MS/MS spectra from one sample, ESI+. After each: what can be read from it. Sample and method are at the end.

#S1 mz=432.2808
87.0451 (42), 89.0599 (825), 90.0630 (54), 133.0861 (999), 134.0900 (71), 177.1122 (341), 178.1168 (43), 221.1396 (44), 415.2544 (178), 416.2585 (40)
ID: [M+NH4]+ of C18H38O10, probably Nonaethylene glycol, OCCOCCOCCOCCOCCOCCOCCOCCOCCO. Class: Organooxygen compounds. Confidence 0.87. Retention 3.0 min.
Possible structures for C18H38O10 [M+NH4]+ (probability): Nonaethylene glycol, OCCOCCOCCOCCOCCOCCOCCOCCOCCO (0.87) | something else (0.13)
Annotated peaks: 87.0451 C4H7O2+ | 89.0599 C4H9O2+ (*CCOCCO) | 133.0861 C6H13O3+ (*CCOCCOCCO) | 177.1122 C8H17O4+ (*CCOCCOCCOCCO) | 221.1396 C10H21O5+ (*CCOCCOCCOCCOCCO) | 415.2544 C18H39O10+ (loss of NH3)

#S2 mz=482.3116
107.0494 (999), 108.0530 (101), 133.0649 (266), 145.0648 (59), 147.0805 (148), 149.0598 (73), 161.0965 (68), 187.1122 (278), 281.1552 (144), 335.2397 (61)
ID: Composition C26H44NO7+; not identified further. Class: Steroids and steroid derivatives. This scan alone may not settle the call. Confidence 0.95. Retention 3.6 min.
Annotated peaks: 107.0494 C7H7O+ | 133.0649 C9H9O+ | 145.0648 C10H9O+ | 147.0805 C10H11O+ | 149.0598 C9H9O2+ | 161.0965 C11H13O+ | 187.1122 C13H15O+ | 335.2397 C24H31O+ (loss of C2H13NO6)

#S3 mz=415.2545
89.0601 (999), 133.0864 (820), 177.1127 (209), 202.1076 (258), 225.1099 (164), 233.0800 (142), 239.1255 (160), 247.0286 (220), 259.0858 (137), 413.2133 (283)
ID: [M+H]+ of C18H38O10, probably Nonaethylene glycol, OCCOCCOCCOCCOCCOCCOCCOCCOCCO. Class: Organooxygen compounds. Confidence 0.74. Retention 3.0 min.
Possible structures for C18H38O10 [M+H]+ (probability): Nonaethylene glycol, OCCOCCOCCOCCOCCOCCOCCOCCOCCO (0.74) | something else (0.26)
Annotated peaks: 89.0601 C4H9O2+ (*CCOCCO) | 133.0864 C6H13O3+ (*CCOCCOCCO) | 177.1127 C8H17O4+ (*CCOCCOCCOCCO)

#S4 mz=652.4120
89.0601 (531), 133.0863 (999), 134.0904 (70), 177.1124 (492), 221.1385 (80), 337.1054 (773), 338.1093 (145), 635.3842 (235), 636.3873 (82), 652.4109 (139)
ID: [M+NH4]+ of C28H58O15; best candidate, uncertain: HO-PEG14-OH, OCCOCCOCCOCCOCCOCCOCCOCCOCCOCCOCCOCCOCCOCCO. Class: Organooxygen compounds. Confidence 0.60. Retention 3.5 min.
Possible structures for C28H58O15 [M+NH4]+ (probability): HO-PEG14-OH, OCCOCCOCCOCCOCCOCCOCCOCCOCCOCCOCCOCCOCCOCCO (0.60) | something else (0.40)
Annotated peaks: 89.0601 C4H9O2+ | 133.0863 C6H13O3+ | 177.1124 C8H17O4+ | 221.1385 C10H21O5+ | 635.3842 C28H59O15+ (loss of NH3) | 652.4109 C28H62NO15+ precursor

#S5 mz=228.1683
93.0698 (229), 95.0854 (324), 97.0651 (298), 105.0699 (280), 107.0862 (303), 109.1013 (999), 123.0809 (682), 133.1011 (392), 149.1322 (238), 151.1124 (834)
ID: Likely formula C13H22O3 ([M+H]+, ion C13H23O3+). The selected precursor is its M+1 isotope peak. Confidence 0.74. Retention 3.4 min.

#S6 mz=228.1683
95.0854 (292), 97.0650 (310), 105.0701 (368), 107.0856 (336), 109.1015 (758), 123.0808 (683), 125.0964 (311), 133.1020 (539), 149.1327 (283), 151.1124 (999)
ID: Likely formula C13H22O3 ([M+H]+, ion C13H23O3+). The selected precursor is its M+1 isotope peak. Confidence 0.74. Retention 3.4 min.

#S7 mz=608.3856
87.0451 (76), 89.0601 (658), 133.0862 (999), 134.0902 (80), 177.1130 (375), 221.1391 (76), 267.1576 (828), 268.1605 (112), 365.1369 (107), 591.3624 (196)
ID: [M+NH4]+ of C26H54O14, probably HO-PEG13-OH, OCCOCCOCCOCCOCCOCCOCCOCCOCCOCCOCCOCCOCCO. Class: Organooxygen compounds. Confidence 0.72. Retention 3.4 min.
Possible structures for C26H54O14 [M+NH4]+ (probability): HO-PEG13-OH, OCCOCCOCCOCCOCCOCCOCCOCCOCCOCCOCCOCCOCCO (0.72) | something else (0.28)
Annotated peaks: 87.0451 C4H7O2+ | 89.0601 C4H9O2+ (*CCOCCO) | 133.0862 C6H13O3+ (*CCOCCOCCO) | 177.1130 C8H17O4+ (*CCOCCOCCOCCO) | 221.1391 C10H21O5+ (*CCOCCOCCOCCOCCO) | 591.3624 C26H55O14+ (loss of NH3)

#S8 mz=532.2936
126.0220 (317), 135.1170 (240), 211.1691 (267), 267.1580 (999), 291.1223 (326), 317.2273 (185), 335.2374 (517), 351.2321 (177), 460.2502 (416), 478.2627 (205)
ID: Likely formula C26H45NO8S ([M+H]+, ion C26H46NO8S+). Class: Steroids and steroid derivatives. Confidence 0.88. Retention 3.3 min.
Annotated peaks: 126.0220 C2H8NO3S+ | 135.1170 C10H15+ | 211.1691 C13H23O2+ | 317.2273 C24H29+ | 335.2374 C24H31O+ (loss of C2H15NO7S) | 351.2321 C24H31O2+ (loss of C2H15NO6S) | 478.2627 C26H40NO5S+ (loss of 3 H2O)

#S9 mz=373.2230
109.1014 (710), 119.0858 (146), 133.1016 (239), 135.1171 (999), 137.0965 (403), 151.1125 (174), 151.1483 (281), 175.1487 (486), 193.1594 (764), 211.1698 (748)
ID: Likely formula C19H32O7 ([M+H]+, ion C19H33O7+). Class: Fatty Acyls. Confidence 0.98. Retention 3.6 min.
Possible structures for C19H32O7 [M+H]+ (probability): CC1=CC(=O)CC(C)(C)C1CCC(C)OC1OC(CO)C(O)C(O)C1O (0.12) | something else (0.88)
Annotated peaks: 109.1014 C8H13+ | 119.0858 C9H11+ | 133.1016 C10H13+ | 135.1171 C10H15+ | 137.0965 C9H13O+ | 151.1125 C10H15O+ | 151.1483 C11H19+ | 175.1487 C13H19+ (loss of C6H14O7) | 193.1594 C13H21O+ (loss of C6H12O6) | 211.1698 C13H23O2+ (loss of C6H10O5)

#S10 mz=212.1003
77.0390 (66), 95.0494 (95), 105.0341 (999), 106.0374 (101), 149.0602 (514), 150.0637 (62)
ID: [M+H]+ of C11H14O4, probably 2-(2-Hydroxyethoxy)ethyl benzoate, O=C(OCCOCCO)c1ccccc1. Class: Benzene and substituted derivatives. The selected precursor is its M+1 isotope peak. Confidence 0.71. Retention 3.7 min.

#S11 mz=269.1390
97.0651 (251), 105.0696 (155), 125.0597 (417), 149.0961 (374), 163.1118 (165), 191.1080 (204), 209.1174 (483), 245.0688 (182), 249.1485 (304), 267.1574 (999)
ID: Tentative composition C14H21O5+. Confidence 0.78. Retention 3.5 min.
Annotated peaks: 97.0651 C6H9O+ (loss of C8H12O4) | 105.0696 C8H9+ (loss of C6H12O5) | 125.0597 C7H9O2+ (loss of C7H12O3) | 149.0961 C10H13O+ (loss of C4H8O4) | 163.1118 C11H15O+ (loss of C3H6O4) | 191.1080 C12H15O2+ (loss of C2H6O3) | 209.1174 C12H17O3+ (loss of C2H4O2)

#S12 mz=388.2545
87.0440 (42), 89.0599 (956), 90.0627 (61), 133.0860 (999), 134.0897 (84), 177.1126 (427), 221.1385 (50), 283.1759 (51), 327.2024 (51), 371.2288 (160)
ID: [M+NH4]+ of C16H34O9, probably Octaethylene glycol, OCCOCCOCCOCCOCCOCCOCCOCCO. Class: Organooxygen compounds. Confidence 0.89. Retention 2.8 min.
Possible structures for C16H34O9 [M+NH4]+ (probability): Octaethylene glycol, OCCOCCOCCOCCOCCOCCOCCOCCO (0.89) | something else (0.11)
Annotated peaks: 87.0440 C4H7O2+ | 89.0599 C4H9O2+ (*CCOCCO) | 133.0860 C6H13O3+ (*CCOCCOCCO) | 177.1126 C8H17O4+ (*CCOCCOCCOCCO) | 283.1759 C12H27O7+ (*OCCOCCOCCOCCOCCOCCO) | 327.2024 C14H31O8+ (*OCCOCCOCCOCCOCCOCCOCCO) | 371.2288 C16H35O9+ (loss of NH3)

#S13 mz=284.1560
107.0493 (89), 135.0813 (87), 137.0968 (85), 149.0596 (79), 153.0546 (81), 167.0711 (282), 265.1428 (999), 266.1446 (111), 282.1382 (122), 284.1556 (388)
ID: Unassigned. Retention 2.8 min.

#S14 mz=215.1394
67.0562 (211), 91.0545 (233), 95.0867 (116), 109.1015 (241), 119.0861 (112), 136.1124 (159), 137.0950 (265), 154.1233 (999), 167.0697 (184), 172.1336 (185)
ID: Tentative composition C10H19N2O3+. Confidence 0.63. Retention 2.9 min.
Possible structures for C10H18N2O3 [M+H]+ (probability): 2-[1-[(carbamoylamino)methyl]cyclohexyl]acetic acid, NC(=O)NCC1(CC(=O)O)CCCCC1 (0.23) | something else (0.77)
Annotated peaks: 91.0545 C7H7+ (loss of C3H12N2O3) | 95.0867 C7H11+ (loss of C3H8N2O3) | 109.1015 C8H13+ (loss of C2H6N2O3) | 119.0861 C9H11+ (loss of CH8N2O3) | 136.1124 C9H14N+ (loss of CH5NO3) | 154.1233 C9H16NO+ (loss of CH3NO2) | 172.1336 C9H18NO2+ (loss of HNCO)

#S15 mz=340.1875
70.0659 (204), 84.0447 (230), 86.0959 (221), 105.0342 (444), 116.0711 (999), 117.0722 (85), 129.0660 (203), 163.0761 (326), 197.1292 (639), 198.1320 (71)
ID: Likely formula C16H25N3O5 ([M+H]+, ion C16H26N3O5+). Confidence 0.76. Retention 3.1 min.
Possible structures for C16H25N3O5 [M+H]+ (probability): CCC(C)C(NC(=O)C1CCC(=O)N1)C(=O)N1CCCC1C(=O)O (0.33) | CC(C)CC(NC(=O)C1CCC(=O)N1)C(=O)N1CCCC1C(=O)O (0.09) | something else (0.58)
Annotated peaks: 70.0659 C4H8N+ | 84.0447 C4H6NO+ | 86.0959 C5H12N+ | 105.0342 C7H5O+ | 116.0711 C5H10NO2+ | 129.0660 C5H9N2O2+ | 163.0761 C10H11O2+ (loss of C6H15N3O3) | 197.1292 C10H17N2O2+ (loss of C6H9NO3)

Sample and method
Organism: Homo sapiens
MS platform: maXis
Preparation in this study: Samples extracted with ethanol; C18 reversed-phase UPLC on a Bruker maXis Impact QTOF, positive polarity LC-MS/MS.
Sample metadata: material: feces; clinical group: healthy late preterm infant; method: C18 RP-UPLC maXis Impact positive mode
